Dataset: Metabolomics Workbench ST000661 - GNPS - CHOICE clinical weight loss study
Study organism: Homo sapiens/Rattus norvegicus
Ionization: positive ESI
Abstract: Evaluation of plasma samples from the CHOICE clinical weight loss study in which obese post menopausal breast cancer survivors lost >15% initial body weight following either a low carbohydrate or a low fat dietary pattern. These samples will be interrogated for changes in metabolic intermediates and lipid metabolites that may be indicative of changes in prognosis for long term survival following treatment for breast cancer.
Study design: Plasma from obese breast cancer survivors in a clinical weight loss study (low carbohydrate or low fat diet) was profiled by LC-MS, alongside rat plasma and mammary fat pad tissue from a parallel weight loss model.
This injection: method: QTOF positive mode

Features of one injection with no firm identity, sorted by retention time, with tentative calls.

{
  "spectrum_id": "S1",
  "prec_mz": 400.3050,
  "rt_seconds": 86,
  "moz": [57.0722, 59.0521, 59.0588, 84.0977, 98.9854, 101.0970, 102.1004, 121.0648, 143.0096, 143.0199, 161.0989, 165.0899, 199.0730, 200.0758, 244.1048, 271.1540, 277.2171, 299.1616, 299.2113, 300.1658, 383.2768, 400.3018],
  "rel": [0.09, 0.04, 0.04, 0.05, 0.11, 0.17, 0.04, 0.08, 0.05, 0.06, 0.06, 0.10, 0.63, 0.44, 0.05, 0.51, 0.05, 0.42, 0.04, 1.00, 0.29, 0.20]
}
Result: The ion is C22H42NO5+. A better scan would help confirm this.

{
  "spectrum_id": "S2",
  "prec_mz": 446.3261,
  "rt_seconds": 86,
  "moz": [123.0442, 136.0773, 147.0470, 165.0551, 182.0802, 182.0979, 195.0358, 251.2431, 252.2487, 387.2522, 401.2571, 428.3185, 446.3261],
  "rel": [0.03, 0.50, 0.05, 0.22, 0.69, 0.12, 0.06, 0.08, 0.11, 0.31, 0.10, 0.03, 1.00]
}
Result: The ion is C27H44NO4+.

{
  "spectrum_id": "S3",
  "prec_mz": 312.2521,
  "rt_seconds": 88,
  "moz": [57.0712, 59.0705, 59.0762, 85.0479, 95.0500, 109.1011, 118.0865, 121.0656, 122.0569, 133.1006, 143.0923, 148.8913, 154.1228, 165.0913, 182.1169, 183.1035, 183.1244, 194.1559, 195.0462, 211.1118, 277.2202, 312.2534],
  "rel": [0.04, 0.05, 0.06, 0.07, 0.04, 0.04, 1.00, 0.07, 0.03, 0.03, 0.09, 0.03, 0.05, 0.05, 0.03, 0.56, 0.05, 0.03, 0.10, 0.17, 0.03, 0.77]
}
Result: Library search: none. No formula scored well. Fragments with one fitting formula: 143.0923 C5H11N4O+, 118.0865 C5H12NO2+.

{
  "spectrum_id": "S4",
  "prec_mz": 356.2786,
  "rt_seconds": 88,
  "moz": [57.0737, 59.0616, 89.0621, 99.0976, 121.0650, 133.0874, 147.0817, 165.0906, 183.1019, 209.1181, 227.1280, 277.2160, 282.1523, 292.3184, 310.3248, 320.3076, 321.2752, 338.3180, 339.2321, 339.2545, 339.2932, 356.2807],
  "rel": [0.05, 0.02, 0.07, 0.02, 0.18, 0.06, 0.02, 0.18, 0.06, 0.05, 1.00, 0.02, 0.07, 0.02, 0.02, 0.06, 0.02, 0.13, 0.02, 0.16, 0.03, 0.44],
  "ann": ["", "", "", "", "C8H9O+", "", "", "C10H13O2+", "C10H15O3+", "", "C12H19O4+ (piece *c1ccc(OCCOCCOCCO)cc1)", "", "", "", "", "", "", "", "", "C20H35O4+ (NH3 lost)", "", "C20H38NO4+ precursor"]
}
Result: Likely CC(C)(C)CC(C)(C)c1ccc(OCCOCCOCCO)cc1 (C20H34O4, [M+NH4]+). Likely class: Benzene and substituted derivatives.
Structure candidates for C20H34O4 [M+NH4]+, most likely first: CC(C)(C)CC(C)(C)c1ccc(OCCOCCOCCO)cc1 0.72 | other 0.28

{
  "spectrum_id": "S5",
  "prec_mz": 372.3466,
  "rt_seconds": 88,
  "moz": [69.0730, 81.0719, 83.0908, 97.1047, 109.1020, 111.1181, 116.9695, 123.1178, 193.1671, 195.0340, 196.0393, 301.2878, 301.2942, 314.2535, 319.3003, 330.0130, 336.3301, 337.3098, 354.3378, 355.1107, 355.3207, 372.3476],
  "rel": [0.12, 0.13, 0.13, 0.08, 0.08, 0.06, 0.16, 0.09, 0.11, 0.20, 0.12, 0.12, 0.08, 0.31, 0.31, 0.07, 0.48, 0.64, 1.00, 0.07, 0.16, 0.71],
  "ann": ["", "", "", "", "C8H13+", "C8H15+", "", "C9H15+", "", "", "", "C22H37+ (H9NO3 lost)", "", "", "C22H39O+ (2 H2O + NH3 lost)", "", "", "C22H41O2+ (H2O + NH3 lost)", "C22H44NO2+ (H2O lost)", "", "C22H43O3+ (NH3 lost)", "C22H46NO3+ precursor"]
}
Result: C22H46NO3+; most likely C22H45NO3 as [M+H]+. No structure assigned.

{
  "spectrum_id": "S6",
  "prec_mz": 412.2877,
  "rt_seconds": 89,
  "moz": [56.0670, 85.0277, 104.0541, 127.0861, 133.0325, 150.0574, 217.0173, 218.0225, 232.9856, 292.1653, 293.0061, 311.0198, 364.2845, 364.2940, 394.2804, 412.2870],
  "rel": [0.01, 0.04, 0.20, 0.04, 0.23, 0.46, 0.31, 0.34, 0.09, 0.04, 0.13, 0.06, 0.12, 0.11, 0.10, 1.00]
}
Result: The ion is C23H42NO3S+.

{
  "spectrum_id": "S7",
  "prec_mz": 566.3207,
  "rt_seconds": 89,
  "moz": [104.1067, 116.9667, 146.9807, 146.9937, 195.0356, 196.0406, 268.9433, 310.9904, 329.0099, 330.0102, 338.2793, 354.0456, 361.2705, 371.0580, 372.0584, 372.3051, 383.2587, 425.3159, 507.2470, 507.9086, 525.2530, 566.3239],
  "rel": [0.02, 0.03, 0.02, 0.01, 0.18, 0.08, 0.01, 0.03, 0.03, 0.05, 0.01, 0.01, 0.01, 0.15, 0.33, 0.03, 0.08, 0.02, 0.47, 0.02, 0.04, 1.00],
  "ann": ["C5H14NO+", "", "", "", "", "", "", "", "", "", "", "", "", "", "", "", "", "", "C25H41NaO7P+ (C3H9N lost)", "", "", "C28H50NNaO7P+ precursor"]
}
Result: C28H50NNaO7P+; most likely C28H50NO7P as [M+Na]+. No structure assigned.

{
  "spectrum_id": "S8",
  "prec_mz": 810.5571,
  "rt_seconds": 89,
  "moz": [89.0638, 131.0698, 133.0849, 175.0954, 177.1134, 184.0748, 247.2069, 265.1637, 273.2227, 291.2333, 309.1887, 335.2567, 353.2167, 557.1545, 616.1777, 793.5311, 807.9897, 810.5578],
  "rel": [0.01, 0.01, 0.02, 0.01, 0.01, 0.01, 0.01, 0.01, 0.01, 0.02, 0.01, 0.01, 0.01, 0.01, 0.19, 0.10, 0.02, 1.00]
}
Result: C41H80NO14+; most likely C41H76O14 as [M+NH4]+. No structure assigned.

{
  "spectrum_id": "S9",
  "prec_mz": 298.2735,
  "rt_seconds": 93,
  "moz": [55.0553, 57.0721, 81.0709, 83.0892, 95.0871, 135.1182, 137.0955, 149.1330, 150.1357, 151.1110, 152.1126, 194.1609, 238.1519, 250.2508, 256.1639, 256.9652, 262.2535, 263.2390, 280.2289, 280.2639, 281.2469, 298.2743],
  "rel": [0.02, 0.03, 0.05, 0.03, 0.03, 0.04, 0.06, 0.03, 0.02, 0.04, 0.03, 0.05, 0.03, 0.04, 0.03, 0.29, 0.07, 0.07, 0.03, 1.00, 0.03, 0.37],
  "ann": ["", "", "C6H9+", "", "", "C10H15+", "C9H13O+", "", "", "", "", "", "", "", "", "", "C18H32N+ (2 H2O lost)", "C18H31O+ (H2O + NH3 lost)", "", "C18H34NO+ (H2O lost)", "", "C18H36NO2+ precursor"]
}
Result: Tentatively the lipid SPB 18:2;O2 (C18H35NO2, [M+H]+).

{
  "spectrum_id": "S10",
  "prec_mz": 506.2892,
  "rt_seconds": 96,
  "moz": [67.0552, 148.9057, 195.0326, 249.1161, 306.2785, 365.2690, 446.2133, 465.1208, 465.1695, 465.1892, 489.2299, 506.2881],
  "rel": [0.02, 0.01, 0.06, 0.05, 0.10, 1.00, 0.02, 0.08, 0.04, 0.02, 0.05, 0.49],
  "ann": ["", "", "", "", "C20H36NO+", "C22H37O4+", "", "", "", "", "", "C24H45NO8P+ precursor"]
}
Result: Best ion formula, uncertain: C24H45NO8P+. A better scan would help confirm this.

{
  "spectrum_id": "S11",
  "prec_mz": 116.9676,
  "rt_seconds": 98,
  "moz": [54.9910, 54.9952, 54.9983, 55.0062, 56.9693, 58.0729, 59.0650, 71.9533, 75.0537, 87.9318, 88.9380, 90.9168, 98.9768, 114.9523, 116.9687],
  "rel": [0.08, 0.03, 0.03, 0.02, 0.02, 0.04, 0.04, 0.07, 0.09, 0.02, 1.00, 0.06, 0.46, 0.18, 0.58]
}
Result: Likely inorganic or metal-containing ion.

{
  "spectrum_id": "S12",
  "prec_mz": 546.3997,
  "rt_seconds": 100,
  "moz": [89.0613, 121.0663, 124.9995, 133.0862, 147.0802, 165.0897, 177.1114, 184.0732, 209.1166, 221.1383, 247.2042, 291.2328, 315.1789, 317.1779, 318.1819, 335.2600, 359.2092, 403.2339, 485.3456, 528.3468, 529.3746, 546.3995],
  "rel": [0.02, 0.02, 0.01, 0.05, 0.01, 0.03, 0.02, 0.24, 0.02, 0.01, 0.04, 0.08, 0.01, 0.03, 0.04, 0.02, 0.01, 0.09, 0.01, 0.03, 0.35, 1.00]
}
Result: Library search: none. No formula scored well. Losses from the precursor: NH3 to 529.3746.

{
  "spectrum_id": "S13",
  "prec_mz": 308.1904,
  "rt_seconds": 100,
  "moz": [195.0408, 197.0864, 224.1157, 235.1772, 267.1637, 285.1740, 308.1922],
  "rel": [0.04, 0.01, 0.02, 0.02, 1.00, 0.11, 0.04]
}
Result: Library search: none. Formula candidates: C14H30NO4S+, score 0.13.

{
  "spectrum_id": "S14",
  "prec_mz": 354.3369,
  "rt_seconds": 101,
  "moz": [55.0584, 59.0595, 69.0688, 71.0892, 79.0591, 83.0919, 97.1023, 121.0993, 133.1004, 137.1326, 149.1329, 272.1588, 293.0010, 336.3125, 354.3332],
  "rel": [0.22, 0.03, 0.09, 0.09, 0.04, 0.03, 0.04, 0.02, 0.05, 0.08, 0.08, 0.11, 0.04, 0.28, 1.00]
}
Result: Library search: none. No formula scored well. Fragments with one fitting formula: 149.1329 C11H17+, 137.1326 C10H17+, 97.1023 C7H13+, 59.0595 C2H7N2+.

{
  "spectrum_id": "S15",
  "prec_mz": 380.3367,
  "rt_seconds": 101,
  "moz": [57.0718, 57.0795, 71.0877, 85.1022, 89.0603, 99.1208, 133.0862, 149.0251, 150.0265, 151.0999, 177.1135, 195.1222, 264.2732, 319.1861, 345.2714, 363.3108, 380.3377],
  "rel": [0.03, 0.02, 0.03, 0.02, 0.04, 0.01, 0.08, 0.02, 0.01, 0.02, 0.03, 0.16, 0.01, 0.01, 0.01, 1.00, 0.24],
  "ann": ["", "", "", "", "", "", "", "", "", "", "", "C8H19O5+", "", "", "", "C20H43O5+ (NH3 lost)", "C20H46NO5+ precursor"]
}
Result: [M+NH4]+ of C20H42O5; probably 3,6,9,12-Tetraoxatetracosan-1-ol, CCCCCCCCCCCCOCCOCCOCCOCCO or a near isomer. Likely class: Organooxygen compounds.
Structure candidates for C20H42O5 [M+NH4]+, most likely first: 3,6,9,12-Tetraoxatetracosan-1-ol, CCCCCCCCCCCCOCCOCCOCCOCCO 0.74 | 2-[2-[2-[2-(9-methylundecoxy)ethoxy]ethoxy]ethoxy]ethanol, CCC(C)CCCCCCCCOCCOCCOCCOCCO 0.03 | 2-[2-[2-[2-(10-methylundecoxy)ethoxy]ethoxy]ethoxy]ethanol, CC(C)CCCCCCCCCOCCOCCOCCOCCO 0.03 | other 0.20
